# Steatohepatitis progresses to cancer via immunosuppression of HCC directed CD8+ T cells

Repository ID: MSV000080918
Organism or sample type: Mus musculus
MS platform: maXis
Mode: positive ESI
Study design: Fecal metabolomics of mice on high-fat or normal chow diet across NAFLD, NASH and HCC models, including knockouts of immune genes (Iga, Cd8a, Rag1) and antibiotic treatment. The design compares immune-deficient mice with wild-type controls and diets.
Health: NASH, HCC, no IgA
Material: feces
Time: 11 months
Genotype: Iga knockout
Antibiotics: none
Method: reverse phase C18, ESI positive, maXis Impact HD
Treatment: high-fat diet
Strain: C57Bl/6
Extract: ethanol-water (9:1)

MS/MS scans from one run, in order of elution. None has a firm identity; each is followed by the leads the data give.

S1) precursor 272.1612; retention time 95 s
83.0531, 8;
110.0707, 18 C5H8N3+;
114.0896, 10 C6H12NO+;
127.0853, 71 C6H11N2O+;
155.0768, 58;
156.0787, 10;
157.1319, 19 C8H17N2O+;
170.0774, 9;
173.0923, 53 C7H13N2O3+;
175.1164, 32;
177.1124, 8 C8H17O4+;
197.1292, 9;
215.1387, 51 C10H19N2O3+;
225.0690, 9;
234.1414, 9;
254.1451, 10;
255.0933, 12;
272.1590, 100 C12H22N3O4+ precursor
Result: Ion C12H22N3O4+, likely [M+H]+ of C12H21N3O4; structure open. A better scan would help confirm this.
Possible structures for C12H21N3O4 [M+H]+ (probability): CC1OC(=O)C(C(C)C)NC(=O)C(CCN)NC1=O (in silico) (6%) | CC(C)C1OC(=O)C(CCN)N(C)C(=O)CNC1=O (in silico) (4%) | Gly-Pro-Val, CC(C)C(NC(=O)C1CCCN1C(=O)CN)C(=O)O (4%) | something else (86%)

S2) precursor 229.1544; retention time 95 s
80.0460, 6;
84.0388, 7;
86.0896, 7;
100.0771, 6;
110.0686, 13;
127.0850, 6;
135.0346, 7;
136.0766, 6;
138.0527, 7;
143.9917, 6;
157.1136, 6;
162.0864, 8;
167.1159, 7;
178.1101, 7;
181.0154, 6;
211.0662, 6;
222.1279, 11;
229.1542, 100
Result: Ion formula probably C11H21N2O3+. A better scan would help confirm this.

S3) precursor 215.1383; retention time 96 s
95.0800, 3;
100.0759, 3 C5H10NO+;
112.0872, 3;
116.0687, 47 C5H10NO2+;
132.0926, 3;
154.1184, 5;
173.9840, 4;
175.1198, 4;
179.1226, 4;
183.1178, 6;
188.1198, 3;
191.9894, 3;
192.1253, 11;
193.1339, 5;
198.0759, 11;
200.1290, 8;
202.1369, 3;
215.1368, 100 C10H19N2O3+ precursor
Result: Ion C10H19N2O3+, likely [M+H]+ of C10H18N2O3; structure open. A better scan would help confirm this.

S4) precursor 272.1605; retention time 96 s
83.0576, 13;
86.0963, 15 C5H12N+;
127.0857, 58 C6H11N2O+;
155.0780, 31;
157.1316, 11 C8H17N2O+;
171.1112, 12 C8H15N2O2+;
173.0924, 38 C10H11N3+•;
175.1165, 14;
185.1242, 9;
197.1234, 11;
211.1013, 9;
215.1372, 26 C10H19N2O3+;
226.1538, 9 C11H20N3O2+;
227.1038, 9;
249.1285, 8;
255.1571, 9 C12H21N3O3+•;
259.0270, 8;
272.1607, 100 C12H22N3O4+ precursor
Result: Ion formula probably C12H22N3O4+.

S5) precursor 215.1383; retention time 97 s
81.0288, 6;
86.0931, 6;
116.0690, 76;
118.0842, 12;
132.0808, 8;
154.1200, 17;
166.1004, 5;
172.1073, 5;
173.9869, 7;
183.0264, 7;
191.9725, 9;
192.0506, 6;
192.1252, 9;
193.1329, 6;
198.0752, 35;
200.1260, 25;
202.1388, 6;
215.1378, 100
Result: Ion C10H19N2O3+, likely [M+H]+ of C10H18N2O3; structure open.

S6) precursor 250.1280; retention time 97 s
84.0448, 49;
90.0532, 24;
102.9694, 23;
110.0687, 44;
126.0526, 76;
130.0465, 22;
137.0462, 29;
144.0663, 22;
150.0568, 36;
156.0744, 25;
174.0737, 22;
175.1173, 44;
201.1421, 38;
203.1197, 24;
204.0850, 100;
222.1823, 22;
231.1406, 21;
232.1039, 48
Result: Ion formula probably C10H20NO6+. A better scan would help confirm this.

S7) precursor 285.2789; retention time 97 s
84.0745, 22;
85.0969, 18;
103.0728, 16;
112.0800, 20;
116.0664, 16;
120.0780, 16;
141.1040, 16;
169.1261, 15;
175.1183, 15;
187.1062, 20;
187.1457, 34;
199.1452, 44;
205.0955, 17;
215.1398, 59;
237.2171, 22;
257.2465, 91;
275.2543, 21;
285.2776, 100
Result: Tentatively ethyl hexadecanoate, CCCCCCCCCCCCCCCC(=O)OCC or a related isomer (C18H36O2, [M+H]+). Some main peaks are unassigned, so the spectrum may be mixed.

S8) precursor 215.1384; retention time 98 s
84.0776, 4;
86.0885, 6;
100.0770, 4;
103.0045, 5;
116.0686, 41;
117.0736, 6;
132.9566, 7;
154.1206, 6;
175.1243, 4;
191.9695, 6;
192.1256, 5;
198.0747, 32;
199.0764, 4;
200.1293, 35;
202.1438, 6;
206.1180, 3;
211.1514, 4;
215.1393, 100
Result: Ion C10H19N2O3+, likely [M+H]+ of C10H18N2O3; structure open.

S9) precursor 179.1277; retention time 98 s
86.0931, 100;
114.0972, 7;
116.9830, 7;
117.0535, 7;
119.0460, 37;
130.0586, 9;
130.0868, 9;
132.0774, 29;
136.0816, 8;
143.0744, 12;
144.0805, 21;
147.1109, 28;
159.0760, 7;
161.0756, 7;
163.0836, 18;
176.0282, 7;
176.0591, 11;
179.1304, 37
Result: Not annotated.

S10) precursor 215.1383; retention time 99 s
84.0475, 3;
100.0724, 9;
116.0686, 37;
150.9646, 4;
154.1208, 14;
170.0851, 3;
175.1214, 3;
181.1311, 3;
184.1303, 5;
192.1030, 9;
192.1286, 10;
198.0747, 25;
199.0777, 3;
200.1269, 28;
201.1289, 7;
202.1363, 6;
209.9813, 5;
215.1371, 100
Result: Ion C10H19N2O3+, likely [M+H]+ of C10H18N2O3; structure open.

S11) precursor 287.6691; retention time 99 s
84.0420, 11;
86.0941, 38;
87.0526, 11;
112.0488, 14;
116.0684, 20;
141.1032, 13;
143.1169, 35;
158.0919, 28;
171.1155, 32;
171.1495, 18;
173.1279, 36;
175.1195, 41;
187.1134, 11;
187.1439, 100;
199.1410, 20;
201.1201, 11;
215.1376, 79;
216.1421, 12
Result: Unknown.

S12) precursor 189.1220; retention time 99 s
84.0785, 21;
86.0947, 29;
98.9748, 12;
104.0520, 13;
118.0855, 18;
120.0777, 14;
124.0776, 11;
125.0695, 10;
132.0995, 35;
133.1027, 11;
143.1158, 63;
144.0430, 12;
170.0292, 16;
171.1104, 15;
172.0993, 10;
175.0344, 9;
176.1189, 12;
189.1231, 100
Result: Ion C8H17N2O3+, likely [M+H]+ of C8H16N2O3; structure open.

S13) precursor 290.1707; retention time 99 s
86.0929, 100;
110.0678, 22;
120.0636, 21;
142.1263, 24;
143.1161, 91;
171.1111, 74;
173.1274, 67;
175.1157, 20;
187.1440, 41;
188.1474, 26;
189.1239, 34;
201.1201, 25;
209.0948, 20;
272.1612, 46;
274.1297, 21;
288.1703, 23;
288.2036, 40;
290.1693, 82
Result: Ion formula probably C12H24N3O5+.

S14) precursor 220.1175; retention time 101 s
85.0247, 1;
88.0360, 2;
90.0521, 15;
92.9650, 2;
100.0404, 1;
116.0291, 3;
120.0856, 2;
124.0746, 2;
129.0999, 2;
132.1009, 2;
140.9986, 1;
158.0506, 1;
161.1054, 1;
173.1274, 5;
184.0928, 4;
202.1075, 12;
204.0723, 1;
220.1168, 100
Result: Composition C9H18NO5+; not identified further.

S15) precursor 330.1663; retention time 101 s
86.0935, 12;
116.0682, 22;
120.0795, 21 C8H10N+;
167.0817, 14;
185.0917, 37 C11H14NaO+;
186.0978, 12;
213.0860, 26 C12H14NaO2+;
215.1384, 85 C13H20NaO+;
225.1216, 22;
253.1190, 22;
264.1216, 20 C14H18NO4+;
292.1168, 32;
295.1297, 36;
310.1279, 83;
311.1262, 21;
312.1549, 24 C17H23NNaO3+;
328.1424, 19;
330.1656, 100 C17H25NNaO4+ precursor
Result: Ion formula probably C17H25NNaO4+. A better scan would help confirm this.

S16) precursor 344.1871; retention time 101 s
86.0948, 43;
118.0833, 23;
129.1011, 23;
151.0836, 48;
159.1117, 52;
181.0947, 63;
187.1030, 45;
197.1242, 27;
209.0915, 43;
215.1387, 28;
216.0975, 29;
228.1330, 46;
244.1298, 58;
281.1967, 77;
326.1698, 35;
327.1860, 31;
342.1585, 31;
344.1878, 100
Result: By mass alone: 86.0948 C5H12N+. Possible markers: 86.0948 (leucine or isoleucine immonium).

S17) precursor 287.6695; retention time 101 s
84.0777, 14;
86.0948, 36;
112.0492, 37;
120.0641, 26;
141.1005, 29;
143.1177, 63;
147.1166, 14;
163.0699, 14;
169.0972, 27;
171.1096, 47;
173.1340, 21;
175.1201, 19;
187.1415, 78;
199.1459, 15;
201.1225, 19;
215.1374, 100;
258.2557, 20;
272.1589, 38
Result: By mass alone: 86.0948 C5H12N+. Possible markers: 86.0948 (leucine or isoleucine immonium).

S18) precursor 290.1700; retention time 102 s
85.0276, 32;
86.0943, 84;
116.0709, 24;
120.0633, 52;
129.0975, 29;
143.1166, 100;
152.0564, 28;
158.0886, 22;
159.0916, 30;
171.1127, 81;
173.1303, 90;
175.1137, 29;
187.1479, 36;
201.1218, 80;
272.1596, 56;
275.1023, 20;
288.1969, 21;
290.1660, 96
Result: Mass differences fit H2O to 272.1596. By mass alone: 116.0709 C5H10NO2+, 85.0276 C4H5O2+.

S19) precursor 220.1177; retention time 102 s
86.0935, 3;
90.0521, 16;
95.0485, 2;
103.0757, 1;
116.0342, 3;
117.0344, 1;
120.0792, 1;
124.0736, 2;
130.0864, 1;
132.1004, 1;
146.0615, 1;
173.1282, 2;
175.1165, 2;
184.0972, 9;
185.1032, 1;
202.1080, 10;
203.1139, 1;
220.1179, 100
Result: Composition C9H18NO5+; not identified further. A better scan would help confirm this.

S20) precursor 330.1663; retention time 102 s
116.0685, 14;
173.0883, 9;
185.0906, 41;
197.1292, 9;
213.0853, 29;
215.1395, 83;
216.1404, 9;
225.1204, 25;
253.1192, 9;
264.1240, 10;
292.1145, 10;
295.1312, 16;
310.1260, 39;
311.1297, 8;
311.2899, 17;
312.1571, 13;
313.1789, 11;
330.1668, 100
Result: Ion formula probably C14H24N3O6+. A better scan would help confirm this.

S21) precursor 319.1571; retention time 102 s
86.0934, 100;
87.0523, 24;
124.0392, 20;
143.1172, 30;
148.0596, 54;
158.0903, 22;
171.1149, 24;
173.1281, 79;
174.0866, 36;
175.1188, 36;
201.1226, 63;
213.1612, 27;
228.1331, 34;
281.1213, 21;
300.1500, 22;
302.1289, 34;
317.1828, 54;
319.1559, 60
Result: Mass differences fit NH3 to 302.1289.

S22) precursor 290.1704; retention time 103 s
84.0404, 17;
84.0779, 14;
85.0244, 24;
86.0940, 36;
116.0668, 14;
120.0652, 54 C4H10NO3+;
129.0504, 14;
136.0573, 16;
143.1165, 100 C7H15N2O+;
144.1180, 30;
170.0597, 12;
171.1115, 90 C8H15N2O2+;
173.1281, 50 C8H17N2O2+;
175.1168, 33;
249.1354, 16;
272.1568, 26 C12H22N3O4+;
288.1978, 19;
290.1687, 43 C12H24N3O5+ precursor
Result: Ion C12H24N3O5+, likely [M+H]+ of C12H23N3O5; structure open.
Possible structures for C12H23N3O5 [M+H]+ (probability): Ala-Val-Thr, CC(N)C(=O)NC(C(=O)NC(C(=O)O)C(C)O)C(C)C (7%) | Leu-Gly-Thr, CC(C)CC(N)C(=O)NCC(=O)NC(C(=O)O)C(C)O (6%) | Gly-Ile-Thr, CCC(C)C(NC(=O)CN)C(=O)NC(C(=O)O)C(C)O (5%) | Gly-Leu-Thr, CC(C)CC(NC(=O)CN)C(=O)NC(C(=O)O)C(C)O (5%) | something else (77%)

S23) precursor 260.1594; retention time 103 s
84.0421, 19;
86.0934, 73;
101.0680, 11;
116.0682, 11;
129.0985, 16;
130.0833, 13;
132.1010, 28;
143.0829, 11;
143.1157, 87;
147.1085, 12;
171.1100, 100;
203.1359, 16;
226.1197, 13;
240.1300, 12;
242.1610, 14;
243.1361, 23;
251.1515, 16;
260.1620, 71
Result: Not annotated.

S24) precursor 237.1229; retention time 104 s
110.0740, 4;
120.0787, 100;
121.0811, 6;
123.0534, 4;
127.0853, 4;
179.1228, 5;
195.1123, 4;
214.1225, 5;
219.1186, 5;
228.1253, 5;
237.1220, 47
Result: Ion C12H17N2O3+, likely [M+H]+ of C12H16N2O3; structure open.

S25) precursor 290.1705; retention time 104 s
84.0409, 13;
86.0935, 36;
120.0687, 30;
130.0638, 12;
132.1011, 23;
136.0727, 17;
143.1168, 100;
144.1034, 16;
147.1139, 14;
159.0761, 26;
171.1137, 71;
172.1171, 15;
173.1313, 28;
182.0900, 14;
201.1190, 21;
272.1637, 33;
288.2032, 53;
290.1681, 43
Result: Ion formula probably C12H24N3O5+.
